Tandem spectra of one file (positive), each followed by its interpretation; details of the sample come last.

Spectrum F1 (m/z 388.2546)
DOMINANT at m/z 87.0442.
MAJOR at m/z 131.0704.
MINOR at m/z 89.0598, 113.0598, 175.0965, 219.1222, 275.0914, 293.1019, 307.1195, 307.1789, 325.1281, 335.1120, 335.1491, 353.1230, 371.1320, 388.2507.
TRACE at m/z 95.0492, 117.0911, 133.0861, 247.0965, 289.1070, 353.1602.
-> [M+NH4]+ of C16H34O9; best candidate, uncertain: Octaethylene glycol, OCCOCCOCCOCCOCCOCCOCCOCCO. (p = 0.56). Retention 4.4 min.
Peak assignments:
  87.0442: C4H7O2+
  89.0598: C4H9O2+
  113.0598: C6H9O2+
  131.0704: C6H11O3+
  175.0965: C8H15O4+
  388.2507: precursor
Candidates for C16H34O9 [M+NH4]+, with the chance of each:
  Octaethylene glycol, OCCOCCOCCOCCOCCOCCOCCOCCO, p=0.56
  none of these, p=0.44

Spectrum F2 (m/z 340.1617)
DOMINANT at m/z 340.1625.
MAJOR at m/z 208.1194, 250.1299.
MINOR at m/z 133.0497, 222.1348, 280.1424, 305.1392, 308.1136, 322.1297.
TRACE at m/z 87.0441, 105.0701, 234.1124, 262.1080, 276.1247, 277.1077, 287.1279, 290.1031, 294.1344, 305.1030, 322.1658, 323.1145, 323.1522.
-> Best ion formula, uncertain: C13H26NO9+. This scan alone may not settle the call. Retention 4.4 min.

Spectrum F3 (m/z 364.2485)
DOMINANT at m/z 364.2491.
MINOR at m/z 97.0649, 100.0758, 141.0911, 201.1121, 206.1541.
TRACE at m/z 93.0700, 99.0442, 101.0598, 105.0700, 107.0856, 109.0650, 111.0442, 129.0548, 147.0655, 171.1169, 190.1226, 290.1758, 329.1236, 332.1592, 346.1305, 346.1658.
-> Likely formula C21H33NO4 ([M+H]+, ion C21H34NO4+). (p = 0.74). Retention 4.4 min.
Peak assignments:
  93.0700: C7H9+
  97.0649: C6H9O+
  99.0442: C5H7O2+
  100.0758: C5H10NO+
  101.0598: C5H9O2+
  105.0700: C8H9+
  107.0856: C8H11+
  109.0650: C7H9O+
  111.0442: C6H7O2+
  129.0548: C6H9O3+
  141.0911: C8H13O2+
  147.0655: C6H11O4+
  171.1169: C13H15+
  190.1226: C12H16NO+
  201.1121: C10H17O4+
  206.1541: C13H20NO+
  290.1758: C17H24NO3+
  364.2491: precursor

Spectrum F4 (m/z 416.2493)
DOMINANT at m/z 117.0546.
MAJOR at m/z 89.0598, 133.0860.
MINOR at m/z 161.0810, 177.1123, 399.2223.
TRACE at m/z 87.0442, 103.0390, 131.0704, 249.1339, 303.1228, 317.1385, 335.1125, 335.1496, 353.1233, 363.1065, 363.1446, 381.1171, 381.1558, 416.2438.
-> [M+NH4]+ of C17H34O10; a weak lead is COC(=O)COCCOCCOCCOCCOCCOCCOCCO or something close to it. Class: Carboxylic acids and derivatives. (p = 0.52). Retention 4.4 min.
Peak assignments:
  89.0598: C4H9O2+
  117.0546: C5H9O3+
  133.0860: C6H13O3+
  161.0810: C7H13O4+
  177.1123: C8H17O4+
  399.2223: C17H35O10+
Candidates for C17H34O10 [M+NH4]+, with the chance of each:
  COC(=O)COCCOCCOCCOCCOCCOCCOCCO, p=0.38
  none of these, p=0.62

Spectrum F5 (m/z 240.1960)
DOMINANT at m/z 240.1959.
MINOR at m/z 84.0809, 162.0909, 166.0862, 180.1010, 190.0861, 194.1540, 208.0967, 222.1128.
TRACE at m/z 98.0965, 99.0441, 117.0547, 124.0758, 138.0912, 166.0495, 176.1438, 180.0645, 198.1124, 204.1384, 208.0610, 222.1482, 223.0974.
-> Best ion formula, uncertain: C14H26NO2+. This spectrum alone may not be enough to confirm it. Retention 4.4 min.

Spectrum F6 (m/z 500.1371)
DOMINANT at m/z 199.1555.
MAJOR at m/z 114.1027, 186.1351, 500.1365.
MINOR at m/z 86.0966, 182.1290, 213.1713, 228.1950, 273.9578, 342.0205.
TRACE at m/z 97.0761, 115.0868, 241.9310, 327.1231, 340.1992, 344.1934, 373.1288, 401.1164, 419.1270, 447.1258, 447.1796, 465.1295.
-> Fragments with one fitting formula: 114.1027 C5H12N3+, 86.0966 C5H12N+. Formula: undetermined. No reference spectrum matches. Retention 4.5 min.

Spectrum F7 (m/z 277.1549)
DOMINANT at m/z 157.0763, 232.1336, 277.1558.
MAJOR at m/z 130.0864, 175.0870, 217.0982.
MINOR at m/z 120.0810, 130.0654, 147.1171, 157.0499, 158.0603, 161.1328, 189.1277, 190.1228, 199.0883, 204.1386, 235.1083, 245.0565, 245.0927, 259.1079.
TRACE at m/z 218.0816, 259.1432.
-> Best ion formula, uncertain: C15H21N2O3+. (p = 0.62). Retention 4.5 min.
Peak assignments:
  120.0810: C8H10N+
  130.0654: C9H8N+
  130.0864: C6H12NO2+
  147.1171: C11H15+
  157.0763: C10H9N2+
  158.0603: C10H8NO+
  161.1328: C12H17+
  175.0870: C10H11N2O+
  189.1277: C13H17O+
  190.1228: C12H16NO+
  204.1386: C13H18NO+
  217.0982: C12H13N2O2+
  232.1336: C14H18NO2+
  235.1083: C12H15N2O3+
  277.1558: precursor

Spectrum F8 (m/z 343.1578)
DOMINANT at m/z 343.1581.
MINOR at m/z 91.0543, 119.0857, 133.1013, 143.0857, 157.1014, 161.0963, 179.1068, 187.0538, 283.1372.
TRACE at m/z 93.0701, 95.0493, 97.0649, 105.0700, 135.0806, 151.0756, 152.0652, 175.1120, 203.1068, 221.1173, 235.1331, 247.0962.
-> Best ion formula, uncertain: C16H24NO7+. The selected precursor is its M+1 isotope peak. (p = 0.56). Retention 4.5 min.

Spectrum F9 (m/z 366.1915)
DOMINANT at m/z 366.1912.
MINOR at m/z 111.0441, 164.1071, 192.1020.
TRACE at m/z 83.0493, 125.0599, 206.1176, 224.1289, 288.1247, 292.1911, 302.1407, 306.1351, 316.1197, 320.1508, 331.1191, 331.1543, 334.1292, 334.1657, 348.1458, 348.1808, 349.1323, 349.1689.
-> Likely formula C19H27NO6 ([M+H]+, ion C19H28NO6+). (p = 0.85). Retention 4.6 min.
Peak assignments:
  83.0493: C5H7O+
  111.0441: C6H7O2+
  125.0599: C7H9O2+
  164.1071: C10H14NO+
  192.1020: C11H14NO2+
  206.1176: C12H16NO2+
  224.1289: C12H18NO3+
  292.1911: C17H26NO3+
  331.1543: C19H23O5+
  334.1657: C18H24NO5+
  348.1808: C19H26NO5+
  366.1912: precursor

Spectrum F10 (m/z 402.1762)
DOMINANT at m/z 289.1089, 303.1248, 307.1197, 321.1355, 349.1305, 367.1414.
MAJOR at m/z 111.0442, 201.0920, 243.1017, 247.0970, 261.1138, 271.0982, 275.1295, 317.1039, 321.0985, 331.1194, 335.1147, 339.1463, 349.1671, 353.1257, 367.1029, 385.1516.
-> The ion is C18H28NO9+. This scan alone may not settle the call. Retention 4.6 min.

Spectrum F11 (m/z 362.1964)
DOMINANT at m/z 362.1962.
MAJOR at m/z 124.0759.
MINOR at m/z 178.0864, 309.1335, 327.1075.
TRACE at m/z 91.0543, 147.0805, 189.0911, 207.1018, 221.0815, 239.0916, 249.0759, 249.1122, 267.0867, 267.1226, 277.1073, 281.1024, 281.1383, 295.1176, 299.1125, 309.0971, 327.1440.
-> Best ion formula, uncertain: C20H28NO5+. (p = 0.65). Retention 4.6 min.
Peak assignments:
  91.0543: C7H7+
  124.0759: C7H10NO+
  147.0805: C10H11O+
  178.0864: C10H12NO2+
  189.0911: C12H13O2+
  207.1018: C12H15O3+
  221.0815: C12H13O4+
  239.0916: C12H15O5+
  249.0759: C13H13O5+
  249.1122: C14H17O4+
  267.1226: C14H19O5+
  277.1073: C15H17O5+
  281.1383: C15H21O5+
  362.1962: precursor

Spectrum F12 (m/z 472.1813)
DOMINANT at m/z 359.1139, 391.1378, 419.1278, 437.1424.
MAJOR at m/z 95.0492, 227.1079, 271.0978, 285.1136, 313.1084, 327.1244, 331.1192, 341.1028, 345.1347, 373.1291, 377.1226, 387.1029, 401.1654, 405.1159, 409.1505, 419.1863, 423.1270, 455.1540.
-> Likely formula C21H26O11 ([M+NH4]+, ion C21H30NO11+). Retention 4.6 min.

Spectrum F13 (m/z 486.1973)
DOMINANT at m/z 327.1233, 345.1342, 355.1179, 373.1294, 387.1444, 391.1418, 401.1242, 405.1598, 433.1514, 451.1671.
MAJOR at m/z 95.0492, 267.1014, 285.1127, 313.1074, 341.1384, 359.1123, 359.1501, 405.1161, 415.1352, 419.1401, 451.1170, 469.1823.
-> Likely formula C22H28O11 ([M+NH4]+, ion C22H32NO11+). Retention 4.6 min.

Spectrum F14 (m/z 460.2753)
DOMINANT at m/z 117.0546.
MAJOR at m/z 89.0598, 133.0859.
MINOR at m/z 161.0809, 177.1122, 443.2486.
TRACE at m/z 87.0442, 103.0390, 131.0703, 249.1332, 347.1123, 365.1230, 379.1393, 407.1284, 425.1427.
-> [M+NH4]+ of C19H38O11, probably COC(=O)COCCOCCOCCOCCOCCOCCOCCOCCO. Class: Carboxylic acids and derivatives. (p = 0.74). Retention 4.6 min.
Peak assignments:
  89.0598: C4H9O2+ from *CCOCCO
  117.0546: C5H9O3+
  133.0859: C6H13O3+ from *CCOCCOCCO
  161.0809: C7H13O4+
  177.1122: C8H17O4+ from *CCOCCOCCOCCO
  443.2486: C19H39O11+
Candidates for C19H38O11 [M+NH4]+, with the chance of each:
  COC(=O)COCCOCCOCCOCCOCCOCCOCCOCCO, p=0.74
  O=C(O)CCOCCOCCOCCOCCOCCOCCOCCOCCO, p=0.05
  none of these, p=0.21

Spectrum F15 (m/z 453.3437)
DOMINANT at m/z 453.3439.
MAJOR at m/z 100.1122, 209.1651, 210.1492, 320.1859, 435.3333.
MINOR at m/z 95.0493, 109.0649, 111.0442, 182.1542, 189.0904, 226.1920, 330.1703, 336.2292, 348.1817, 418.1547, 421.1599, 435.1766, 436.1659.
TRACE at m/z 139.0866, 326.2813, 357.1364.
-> The ion is C24H45N4O4+. This scan alone may not settle the call. (p = 0.96). Retention 4.7 min.
Peak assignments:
  95.0493: C6H7O+
  100.1122: C6H14N+
  109.0649: C7H9O+
  111.0442: C6H7O2+
  139.0866: C7H11N2O+
  182.1542: C11H20NO+
  189.0904: C12H13O2+
  209.1651: C12H21N2O+
  210.1492: C12H20NO2+
  226.1920: C12H24N3O+
  326.2813: C18H36N3O2+
  336.2292: C18H30N3O3+
  435.3333: C24H43N4O3+
  453.3439: precursor

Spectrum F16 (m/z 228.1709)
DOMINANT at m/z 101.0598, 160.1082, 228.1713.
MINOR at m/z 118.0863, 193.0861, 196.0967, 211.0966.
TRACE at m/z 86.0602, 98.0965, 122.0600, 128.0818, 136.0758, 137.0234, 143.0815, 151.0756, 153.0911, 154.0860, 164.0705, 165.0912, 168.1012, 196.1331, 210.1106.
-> Likely formula C11H21N3O2 ([M+H]+, ion C11H22N3O2+). Class: Fatty Acyls. (p = 0.88). Retention 4.7 min.
Peak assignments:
  101.0598: C5H9O2+
  118.0863: C5H12NO2+
  128.0818: C5H10N3O+
  160.1082: C6H14N3O2+
  228.1713: precursor
Candidates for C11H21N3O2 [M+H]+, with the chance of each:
  COC(=O)CCCN(CC=C(C)C)C(=N)N (in silico), p=0.14
  none of these, p=0.86

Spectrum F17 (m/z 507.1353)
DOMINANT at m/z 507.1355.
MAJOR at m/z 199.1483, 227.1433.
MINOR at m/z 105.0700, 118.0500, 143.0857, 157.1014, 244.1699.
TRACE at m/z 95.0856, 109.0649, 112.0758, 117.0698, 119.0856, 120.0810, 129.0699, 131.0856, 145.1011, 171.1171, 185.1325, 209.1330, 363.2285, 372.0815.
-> Fragments with one fitting formula: 171.1171 C13H15+, 157.1014 C12H13+, 145.1011 C11H13+, 143.0857 C11H11+, 131.0856 C10H11+, 129.0699 C10H9+, 120.0810 C8H10N+, 119.0856 C9H11+, 118.0500 C4H8NO3+, 117.0698 C9H9+, 112.0758 C6H10NO+, 109.0649 C7H9O+, 105.0700 C8H9+, 95.0856 C7H11+. Formula candidates: C17H29N2NaO12P+, score 0.09. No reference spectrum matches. Retention 4.7 min.

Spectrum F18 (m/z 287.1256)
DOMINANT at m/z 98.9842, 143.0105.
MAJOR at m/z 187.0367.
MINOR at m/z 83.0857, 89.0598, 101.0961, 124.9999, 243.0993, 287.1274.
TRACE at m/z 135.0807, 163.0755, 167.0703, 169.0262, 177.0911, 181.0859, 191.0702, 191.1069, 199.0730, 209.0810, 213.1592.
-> Likely formula C10H23O7P ([M+H]+, ion C10H24O7P+). Class: Organic phosphoric acids and derivatives. (p = 0.88). Retention 4.7 min.
Peak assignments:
  83.0857: C6H11+
  89.0598: C4H9O2+
  98.9842: H4O4P+
  101.0961: C6H13O+
  124.9999: C2H6O4P+
  143.0105: C2H8O5P+
  187.0367: C4H12O6P+
  243.0993: C8H20O6P+
  287.1274: precursor
Candidates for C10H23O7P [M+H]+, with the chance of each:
  O=P(OCCO)(OCCO)OCCCCCCO (in silico), p=0.06
  CCCCOCCOP(=O)(OCCO)OCCO (in silico), p=0.05
  none of these, p=0.89

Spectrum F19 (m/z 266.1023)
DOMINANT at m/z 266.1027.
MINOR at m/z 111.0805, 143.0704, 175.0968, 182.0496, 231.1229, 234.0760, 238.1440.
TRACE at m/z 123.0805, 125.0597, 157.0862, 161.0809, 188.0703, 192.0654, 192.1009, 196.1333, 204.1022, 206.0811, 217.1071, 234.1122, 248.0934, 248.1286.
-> Best ion formula, uncertain: C13H16NO5+. This spectrum alone may not be enough to confirm it. Retention 4.8 min.

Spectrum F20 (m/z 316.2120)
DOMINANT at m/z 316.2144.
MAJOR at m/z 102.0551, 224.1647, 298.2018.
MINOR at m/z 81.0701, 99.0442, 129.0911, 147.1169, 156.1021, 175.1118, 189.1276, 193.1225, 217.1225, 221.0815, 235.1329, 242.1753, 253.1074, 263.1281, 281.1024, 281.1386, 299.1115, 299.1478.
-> Neutral losses: H2O to 298.2018. Formula candidates: C16H30NO5+, score 0.89. The first would be C16H29NO5 as [M+H]+. Under C16H30NO5+: main product ions: 298.2018 C16H28NO4+, 242.1753 C13H24NO3+, 235.1329 C14H19O3+, 224.1647 C13H22NO2+, 217.1225 C14H17O2+, 189.1276 C13H17O+, 156.1021 C8H14NO2+, 147.1169 C11H15+, 129.0911 C7H13O2+, 102.0551 C4H8NO2+, 99.0442 C5H7O2+, 81.0701 C6H9+. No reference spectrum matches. Retention 4.8 min.

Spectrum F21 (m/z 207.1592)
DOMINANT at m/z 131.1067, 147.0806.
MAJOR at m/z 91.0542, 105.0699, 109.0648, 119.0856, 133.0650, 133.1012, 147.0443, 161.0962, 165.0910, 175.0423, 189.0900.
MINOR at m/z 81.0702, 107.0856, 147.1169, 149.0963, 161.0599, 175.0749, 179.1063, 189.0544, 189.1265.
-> Likely formula C10H22O4 ([M+H]+, ion C10H23O4+). Retention 4.8 min.

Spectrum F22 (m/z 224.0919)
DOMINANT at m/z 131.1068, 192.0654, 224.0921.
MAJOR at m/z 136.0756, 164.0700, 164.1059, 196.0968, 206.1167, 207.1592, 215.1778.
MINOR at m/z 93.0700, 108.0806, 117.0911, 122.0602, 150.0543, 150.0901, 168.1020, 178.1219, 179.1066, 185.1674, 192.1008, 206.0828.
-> Best ion formula, uncertain: C11H14NO4+. This spectrum alone may not be enough to confirm it. Retention 4.8 min.

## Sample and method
Acquired on: Q Exactive
Study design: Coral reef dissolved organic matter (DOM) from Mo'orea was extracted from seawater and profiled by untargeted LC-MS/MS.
Run type: standard
Method: Q Exactive LC-MS/MS, PPL extract
Project: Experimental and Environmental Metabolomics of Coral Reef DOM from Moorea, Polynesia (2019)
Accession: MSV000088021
